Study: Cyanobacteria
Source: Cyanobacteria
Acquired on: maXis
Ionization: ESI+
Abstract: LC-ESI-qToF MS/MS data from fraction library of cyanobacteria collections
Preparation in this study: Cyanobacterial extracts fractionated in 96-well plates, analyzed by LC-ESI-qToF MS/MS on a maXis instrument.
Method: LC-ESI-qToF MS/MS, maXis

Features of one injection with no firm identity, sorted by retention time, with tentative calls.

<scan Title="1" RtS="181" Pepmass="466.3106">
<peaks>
<p moz="158.0808" rel_int="13.0" ion="C7H12NO3+ (*C(C)CCC(=O)NCC(=O)O)"/>
<p moz="189.1285" rel_int="9.7" ion="C13H17O+"/>
<p moz="210.1320" rel_int="9.3" ion="C8H20NO5+"/>
<p moz="213.1602" rel_int="11.9"/>
<p moz="227.1419" rel_int="17.0" ion="C16H19O+"/>
<p moz="290.1890" rel_int="10.0"/>
<p moz="337.2536" rel_int="42.7" ion="C24H33O+ loss of C2H11NO5"/>
<p moz="338.2521" rel_int="9.7" ion="C16H36NO6+ loss of C10H8"/>
<p moz="412.2820" rel_int="100.0" ion="C26H38NO3+ loss of 3 H2O"/>
<p moz="413.2858" rel_int="43.0"/>
<p moz="430.2925" rel_int="84.1" ion="C26H40NO4+ loss of 2 H2O"/>
<p moz="431.2962" rel_int="45.1"/>
<p moz="448.3053" rel_int="24.5" ion="C26H42NO5+ loss of H2O"/>
<p moz="466.3153" rel_int="11.5" ion="precursor"/>
</peaks>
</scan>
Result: [M+H]+ of C26H43NO6, probably glycocholic acid, CC(CCC(=O)NCC(=O)O)C1CCC2C3C(O)CC4CC(O)CCC4(C)C3CC(O)C12C. Likely class: Steroids and steroid derivatives. Confidence 0.87.
Chance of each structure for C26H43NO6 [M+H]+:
  0.87 glycocholic acid, CC(CCC(=O)NCC(=O)O)C1CCC2C3C(O)CC4CC(O)CCC4(C)C3CC(O)C12C
  0.13 other

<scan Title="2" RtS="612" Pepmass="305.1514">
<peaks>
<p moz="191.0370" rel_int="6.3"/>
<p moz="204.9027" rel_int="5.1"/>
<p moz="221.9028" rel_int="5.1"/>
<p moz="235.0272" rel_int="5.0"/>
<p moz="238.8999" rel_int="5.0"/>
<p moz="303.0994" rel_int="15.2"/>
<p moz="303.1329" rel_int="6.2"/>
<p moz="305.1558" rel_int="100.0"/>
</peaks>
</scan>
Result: Best ion formula, uncertain: C16H22ClN4+. This scan alone may not settle the call.

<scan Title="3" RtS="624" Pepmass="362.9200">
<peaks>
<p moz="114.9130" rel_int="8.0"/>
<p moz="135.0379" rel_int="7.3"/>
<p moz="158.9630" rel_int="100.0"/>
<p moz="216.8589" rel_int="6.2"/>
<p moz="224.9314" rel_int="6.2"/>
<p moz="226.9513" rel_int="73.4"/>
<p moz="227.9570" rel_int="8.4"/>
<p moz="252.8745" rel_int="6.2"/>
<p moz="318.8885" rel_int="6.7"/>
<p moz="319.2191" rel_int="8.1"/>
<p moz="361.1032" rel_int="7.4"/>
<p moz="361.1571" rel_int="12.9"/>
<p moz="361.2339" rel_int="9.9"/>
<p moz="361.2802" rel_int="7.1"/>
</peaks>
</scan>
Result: Likely inorganic or metal-containing ion. Confidence 0.80.

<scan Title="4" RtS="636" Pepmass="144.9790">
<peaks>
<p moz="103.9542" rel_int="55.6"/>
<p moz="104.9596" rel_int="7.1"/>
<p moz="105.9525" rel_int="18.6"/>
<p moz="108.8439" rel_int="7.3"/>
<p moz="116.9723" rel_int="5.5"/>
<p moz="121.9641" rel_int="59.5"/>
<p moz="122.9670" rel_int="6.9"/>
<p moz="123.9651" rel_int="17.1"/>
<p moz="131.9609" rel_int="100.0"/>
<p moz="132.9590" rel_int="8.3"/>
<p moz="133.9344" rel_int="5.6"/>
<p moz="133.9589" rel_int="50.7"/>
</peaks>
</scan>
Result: Likely inorganic or metal-containing ion. Confidence 0.80.

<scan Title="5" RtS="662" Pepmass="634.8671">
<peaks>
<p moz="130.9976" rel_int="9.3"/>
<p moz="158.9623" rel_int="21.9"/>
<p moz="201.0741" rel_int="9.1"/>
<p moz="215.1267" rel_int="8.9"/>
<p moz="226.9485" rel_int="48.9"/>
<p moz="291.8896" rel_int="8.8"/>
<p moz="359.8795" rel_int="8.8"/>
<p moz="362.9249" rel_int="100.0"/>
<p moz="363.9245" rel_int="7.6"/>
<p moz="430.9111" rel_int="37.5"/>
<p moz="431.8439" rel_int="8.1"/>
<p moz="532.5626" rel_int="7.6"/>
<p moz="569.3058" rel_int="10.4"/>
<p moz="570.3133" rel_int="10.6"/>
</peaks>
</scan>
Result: Likely inorganic or metal-containing ion. This scan alone may not settle the call. Confidence 0.70.

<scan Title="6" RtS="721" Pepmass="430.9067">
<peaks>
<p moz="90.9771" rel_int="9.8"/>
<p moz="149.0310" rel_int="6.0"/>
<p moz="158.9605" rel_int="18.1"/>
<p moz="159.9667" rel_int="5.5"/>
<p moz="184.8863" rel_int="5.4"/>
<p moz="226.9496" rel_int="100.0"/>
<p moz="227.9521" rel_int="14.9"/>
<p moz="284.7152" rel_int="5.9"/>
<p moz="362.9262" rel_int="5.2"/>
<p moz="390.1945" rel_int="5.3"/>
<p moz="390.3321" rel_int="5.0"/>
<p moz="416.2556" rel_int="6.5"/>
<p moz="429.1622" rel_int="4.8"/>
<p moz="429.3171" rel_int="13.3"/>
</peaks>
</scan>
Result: Likely inorganic or metal-containing ion. Confidence 0.80.

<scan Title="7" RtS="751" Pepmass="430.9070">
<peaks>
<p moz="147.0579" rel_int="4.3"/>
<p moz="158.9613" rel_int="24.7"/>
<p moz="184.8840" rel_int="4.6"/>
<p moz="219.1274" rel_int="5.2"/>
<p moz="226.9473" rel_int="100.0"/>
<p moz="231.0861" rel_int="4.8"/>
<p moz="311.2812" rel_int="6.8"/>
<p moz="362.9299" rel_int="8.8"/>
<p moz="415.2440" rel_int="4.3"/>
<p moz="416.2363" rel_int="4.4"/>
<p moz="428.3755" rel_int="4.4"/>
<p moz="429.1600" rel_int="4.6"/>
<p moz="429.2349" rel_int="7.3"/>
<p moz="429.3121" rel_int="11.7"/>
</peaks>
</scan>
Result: Likely inorganic or metal-containing ion. Confidence 0.80.
